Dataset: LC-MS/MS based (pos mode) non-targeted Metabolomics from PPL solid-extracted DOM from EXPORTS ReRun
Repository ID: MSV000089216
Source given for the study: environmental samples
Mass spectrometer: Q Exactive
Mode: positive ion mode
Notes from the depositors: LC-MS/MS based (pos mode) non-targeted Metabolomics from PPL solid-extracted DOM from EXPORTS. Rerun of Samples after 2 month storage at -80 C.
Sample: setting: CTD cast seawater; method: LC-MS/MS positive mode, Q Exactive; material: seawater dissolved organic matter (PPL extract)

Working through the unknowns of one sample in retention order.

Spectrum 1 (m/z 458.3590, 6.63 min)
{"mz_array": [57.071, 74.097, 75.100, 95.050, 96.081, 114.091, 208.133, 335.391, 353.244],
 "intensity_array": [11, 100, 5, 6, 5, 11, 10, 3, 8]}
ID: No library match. Ranked ion formulas (unconfirmed): C24H48N3O5+ (57% of fragment height). Small ions: 114.091 C6H12NO+, 96.081 C6H10N+, 95.050 C6H7O+, 74.097 C4H12N+.

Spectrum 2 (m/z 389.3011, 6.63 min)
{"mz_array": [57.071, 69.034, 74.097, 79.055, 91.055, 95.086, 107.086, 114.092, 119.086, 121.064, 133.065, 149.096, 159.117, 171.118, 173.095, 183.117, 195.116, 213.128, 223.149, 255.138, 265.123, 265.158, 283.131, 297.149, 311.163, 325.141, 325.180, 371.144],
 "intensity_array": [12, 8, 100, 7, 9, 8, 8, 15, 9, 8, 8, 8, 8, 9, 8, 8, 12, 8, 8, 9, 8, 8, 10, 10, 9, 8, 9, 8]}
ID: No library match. Ranked ion formulas (unconfirmed): C20H41N2O5+ (50% of fragment height). Small ions: 171.118 C13H15+, 159.117 C12H15+, 149.096 C10H13O+, 119.086 C9H11+, 114.092 C6H12NO+, 107.086 C8H11+, 95.086 C7H11+, 91.055 C7H7+, 74.097 C4H12N+, 69.034 C4H5O+.

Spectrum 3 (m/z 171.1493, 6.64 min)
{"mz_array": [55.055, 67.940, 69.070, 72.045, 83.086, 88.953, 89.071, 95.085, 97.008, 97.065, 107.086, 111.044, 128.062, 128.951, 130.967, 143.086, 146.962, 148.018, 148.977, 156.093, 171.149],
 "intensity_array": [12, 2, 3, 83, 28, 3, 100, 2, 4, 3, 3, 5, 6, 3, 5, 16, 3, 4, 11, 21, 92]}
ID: Tentatively 3-Cyclohexyl-1,1-dimethylurea, CN(C)C(=O)NC1CCCCC1 (C9H18N2O, [M+H]+). Confidence 0.54.
Assigned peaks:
  171.149: precursor
  89.071: C3H9N2O+
  83.086: C6H11+
  72.045: C3H6NO+
  55.055: C4H7+
Chance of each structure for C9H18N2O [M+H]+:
  3-Cyclohexyl-1,1-dimethylurea, CN(C)C(=O)NC1CCCCC1 (0.54)
  other (0.46)

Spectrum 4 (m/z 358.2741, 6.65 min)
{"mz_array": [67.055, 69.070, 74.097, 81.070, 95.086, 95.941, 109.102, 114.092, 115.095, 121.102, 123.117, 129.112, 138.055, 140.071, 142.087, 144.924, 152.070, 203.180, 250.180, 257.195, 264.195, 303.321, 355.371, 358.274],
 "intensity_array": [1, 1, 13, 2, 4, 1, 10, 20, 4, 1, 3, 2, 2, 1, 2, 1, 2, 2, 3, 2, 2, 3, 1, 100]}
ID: Likely formula C23H35NO2 ([M+H]+, ion C23H36NO2+). Confidence 0.84.
Assigned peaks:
  358.274: precursor
  203.180: C15H23+
  152.070: C8H10NO2+
  142.087: C7H12NO2+
  140.071: C7H10NO2+
  138.055: C7H8NO2+
  123.117: C9H15+
  121.102: C9H13+
  114.092: C6H12NO+
  109.102: C8H13+
  95.086: C7H11+
  81.070: C6H9+
  74.097: C4H12N+
  69.070: C5H9+
  67.055: C5H7+

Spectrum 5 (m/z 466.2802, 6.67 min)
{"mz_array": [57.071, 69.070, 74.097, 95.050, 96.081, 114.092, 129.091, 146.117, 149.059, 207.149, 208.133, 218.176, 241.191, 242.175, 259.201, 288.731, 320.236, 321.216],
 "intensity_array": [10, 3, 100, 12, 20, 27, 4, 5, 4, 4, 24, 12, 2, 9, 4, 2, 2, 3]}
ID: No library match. Ranked ion formulas (unconfirmed): C25H40NO7+ (67% of fragment height). Under C25H40NO7+: fragments: 242.175 C13H24NO3+, 218.176 C11H24NO3+, 208.133 C12H18NO2+, 129.091 C7H13O2+, 95.050 C6H7O+, 57.071 C4H9+.

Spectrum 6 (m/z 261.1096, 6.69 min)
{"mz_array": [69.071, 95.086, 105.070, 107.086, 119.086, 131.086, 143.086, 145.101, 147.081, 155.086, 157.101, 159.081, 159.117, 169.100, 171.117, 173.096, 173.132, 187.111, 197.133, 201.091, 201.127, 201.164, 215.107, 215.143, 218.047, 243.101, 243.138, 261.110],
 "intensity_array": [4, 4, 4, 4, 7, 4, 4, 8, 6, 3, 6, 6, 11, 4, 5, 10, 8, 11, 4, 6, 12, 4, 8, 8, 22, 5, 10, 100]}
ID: Tentative composition C13H18NaO4+. Confidence 0.65.
Assigned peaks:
  261.110: precursor
  201.091: C13H13O2+
  187.111: C13H15O+
  173.096: C12H13O+
  159.117: C12H15+
  159.081: C11H11O+
  157.101: C12H13+
  155.086: C12H11+
  147.081: C10H11O+
  145.101: C11H13+
  143.086: C11H11+
  131.086: C10H11+
  119.086: C9H11+
  107.086: C8H11+
  105.070: C8H9+
  95.086: C7H11+
  69.071: C5H9+

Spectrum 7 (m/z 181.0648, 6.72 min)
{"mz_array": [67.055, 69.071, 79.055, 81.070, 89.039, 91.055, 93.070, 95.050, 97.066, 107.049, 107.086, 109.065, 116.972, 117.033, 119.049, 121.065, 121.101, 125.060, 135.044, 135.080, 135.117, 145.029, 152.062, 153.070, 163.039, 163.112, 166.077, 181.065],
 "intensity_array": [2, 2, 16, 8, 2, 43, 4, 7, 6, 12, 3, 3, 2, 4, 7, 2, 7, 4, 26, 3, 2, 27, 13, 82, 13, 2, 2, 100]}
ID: Composition C13H9O+; not identified further.

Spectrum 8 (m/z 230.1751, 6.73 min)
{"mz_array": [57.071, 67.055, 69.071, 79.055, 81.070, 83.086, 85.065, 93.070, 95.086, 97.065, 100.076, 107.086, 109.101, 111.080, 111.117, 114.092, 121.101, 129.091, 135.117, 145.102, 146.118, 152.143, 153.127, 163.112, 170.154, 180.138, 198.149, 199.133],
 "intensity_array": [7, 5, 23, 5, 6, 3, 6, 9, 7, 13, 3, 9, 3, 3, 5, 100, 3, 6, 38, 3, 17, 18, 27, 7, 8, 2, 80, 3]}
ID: Likely formula C12H23NO3 ([M+H]+, ion C12H24NO3+). Confidence 0.87.
Assigned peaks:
  198.149: C11H20NO2+
  170.154: C10H20NO+
  163.112: C11H15O+
  153.127: C10H17O+
  152.143: C10H18N+
  146.118: C7H16NO2+
  135.117: C10H15+
  129.091: C7H13O2+
  114.092: C6H12NO+
  111.117: C8H15+
  107.086: C8H11+
  97.065: C6H9O+
  95.086: C7H11+
  93.070: C7H9+
  85.065: C5H9O+
  81.070: C6H9+
  79.055: C6H7+
  69.071: C5H9+
  67.055: C5H7+
  57.071: C4H9+

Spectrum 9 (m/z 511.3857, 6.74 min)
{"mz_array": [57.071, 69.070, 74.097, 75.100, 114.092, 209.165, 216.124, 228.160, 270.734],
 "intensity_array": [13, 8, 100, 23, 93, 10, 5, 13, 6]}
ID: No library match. Ranked ion formulas (unconfirmed): C27H51N4O5+ (83% of fragment height). The first would be C27H50N4O5 as [M+H]+. Under C27H51N4O5+: fragment formulas: 228.160 C12H22NO3+, 216.124 C10H18NO4+, 209.165 C12H21N2O+, 114.092 C6H12NO+, 74.097 C4H12N+, 69.070 C5H9+, 57.071 C4H9+.

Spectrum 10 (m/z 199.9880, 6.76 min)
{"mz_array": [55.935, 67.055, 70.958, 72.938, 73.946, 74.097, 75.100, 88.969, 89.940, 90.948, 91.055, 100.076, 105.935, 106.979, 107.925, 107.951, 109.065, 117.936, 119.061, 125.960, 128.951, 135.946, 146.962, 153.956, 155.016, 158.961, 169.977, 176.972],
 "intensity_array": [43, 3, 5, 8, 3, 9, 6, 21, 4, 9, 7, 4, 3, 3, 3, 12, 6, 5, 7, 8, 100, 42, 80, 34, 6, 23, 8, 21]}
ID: Reads as inorganic or metal-containing ion. Confidence 0.80.

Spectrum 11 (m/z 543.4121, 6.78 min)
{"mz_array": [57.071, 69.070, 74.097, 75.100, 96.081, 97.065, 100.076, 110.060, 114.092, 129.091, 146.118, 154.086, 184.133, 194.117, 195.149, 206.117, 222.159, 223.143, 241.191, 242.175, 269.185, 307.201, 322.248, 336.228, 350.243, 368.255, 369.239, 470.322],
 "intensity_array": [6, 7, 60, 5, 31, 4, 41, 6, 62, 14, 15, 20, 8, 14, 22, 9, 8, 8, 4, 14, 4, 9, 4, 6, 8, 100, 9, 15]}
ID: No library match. Ranked ion formulas (unconfirmed): C28H55N4O6+ (76% of fragment height). Small ions: 154.086 C8H12NO2+, 146.118 C7H16NO2+, 114.092 C6H12NO+, 110.060 C6H8NO+, 100.076 C5H10NO+, 96.081 C6H10N+, 74.097 C4H12N+, 69.070 C5H9+.

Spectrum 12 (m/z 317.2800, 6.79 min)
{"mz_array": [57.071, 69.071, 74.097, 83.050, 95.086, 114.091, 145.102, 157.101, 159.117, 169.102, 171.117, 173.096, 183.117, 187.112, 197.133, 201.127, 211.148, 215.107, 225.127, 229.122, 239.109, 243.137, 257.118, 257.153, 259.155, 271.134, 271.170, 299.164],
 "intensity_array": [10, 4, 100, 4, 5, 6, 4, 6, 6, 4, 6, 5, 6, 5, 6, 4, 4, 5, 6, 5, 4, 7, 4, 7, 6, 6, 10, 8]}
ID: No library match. Ranked ion formulas (unconfirmed): C17H37N2O3+ (34% of fragment height). Small ions: 114.091 C6H12NO+, 95.086 C7H11+, 74.097 C4H12N+.

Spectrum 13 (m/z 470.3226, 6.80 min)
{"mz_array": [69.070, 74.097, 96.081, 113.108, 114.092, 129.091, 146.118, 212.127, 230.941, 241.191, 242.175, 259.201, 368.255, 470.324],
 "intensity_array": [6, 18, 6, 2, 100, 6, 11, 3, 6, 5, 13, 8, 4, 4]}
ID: Tentative composition C24H44N3O6+. Confidence 0.55.
Assigned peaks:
  470.324: precursor
  259.201: C13H27N2O3+
  242.175: C13H24NO3+
  241.191: C13H25N2O2+
  146.118: C7H16NO2+
  129.091: C7H13O2+
  114.092: C6H12NO+
  96.081: C6H10N+
  74.097: C4H12N+
  69.070: C5H9+

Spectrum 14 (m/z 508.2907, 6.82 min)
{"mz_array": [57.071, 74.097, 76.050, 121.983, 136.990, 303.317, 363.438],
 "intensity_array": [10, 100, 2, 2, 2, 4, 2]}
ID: Tentative composition C27H42NO8+. A better scan would help confirm this. Confidence 0.87.
Assigned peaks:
  74.097: C4H12N+
  57.071: C4H9+

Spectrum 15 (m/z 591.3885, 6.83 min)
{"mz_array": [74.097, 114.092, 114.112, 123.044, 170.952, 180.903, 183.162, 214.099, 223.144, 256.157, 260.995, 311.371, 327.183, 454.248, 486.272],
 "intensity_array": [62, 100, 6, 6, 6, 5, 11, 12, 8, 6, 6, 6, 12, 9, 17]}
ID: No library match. No formula scored well. Small ions: 114.092 C6H12NO+, 74.097 C4H12N+.

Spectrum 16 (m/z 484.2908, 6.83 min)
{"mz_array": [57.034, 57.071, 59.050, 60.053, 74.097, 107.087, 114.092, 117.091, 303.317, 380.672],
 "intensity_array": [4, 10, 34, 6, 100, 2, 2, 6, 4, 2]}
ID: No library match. No formula scored well. Small ions: 117.091 C6H13O2+, 74.097 C4H12N+, 57.071 C4H9+.

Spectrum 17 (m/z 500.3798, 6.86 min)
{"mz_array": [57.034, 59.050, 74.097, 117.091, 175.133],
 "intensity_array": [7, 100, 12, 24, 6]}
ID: Likely PPG (8), CC(O)COC(C)COC(C)COC(C)COC(C)COC(C)COC(C)COC(C)CO (C24H50O9, [M+NH4]+). Likely class: Organooxygen compounds. Confidence 0.72.
Assigned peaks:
  175.133: C9H19O3+
  117.091: C6H13O2+
  59.050: C3H7O+
  57.034: C3H5O+
Chance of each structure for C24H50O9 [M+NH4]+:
  PPG (8), CC(O)COC(C)COC(C)COC(C)COC(C)COC(C)COC(C)COC(C)CO (0.72)
  CC(O)COC(C)COC(C)COC(C)COCC(C)OCC(C)OCC(C)OCC(C)O (0.06)
  other (0.22)

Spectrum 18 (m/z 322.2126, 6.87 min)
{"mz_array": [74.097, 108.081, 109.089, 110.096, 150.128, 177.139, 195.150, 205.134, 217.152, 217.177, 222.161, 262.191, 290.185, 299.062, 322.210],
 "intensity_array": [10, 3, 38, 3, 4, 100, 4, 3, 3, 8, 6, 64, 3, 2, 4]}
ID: Tentative composition C17H28N3O3+. Confidence 0.71.
Assigned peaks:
  322.210: precursor
  262.191: C15H24N3O+
  222.161: C12H20N3O+
  177.139: C11H17N2+
  74.097: C4H12N+

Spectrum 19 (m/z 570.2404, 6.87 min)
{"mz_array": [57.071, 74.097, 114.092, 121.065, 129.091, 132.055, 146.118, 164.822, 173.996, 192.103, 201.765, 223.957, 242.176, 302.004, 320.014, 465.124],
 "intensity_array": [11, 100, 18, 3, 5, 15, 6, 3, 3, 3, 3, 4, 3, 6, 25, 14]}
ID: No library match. No formula scored well. Small ions: 146.118 C7H16NO2+, 114.092 C6H12NO+, 74.097 C4H12N+.
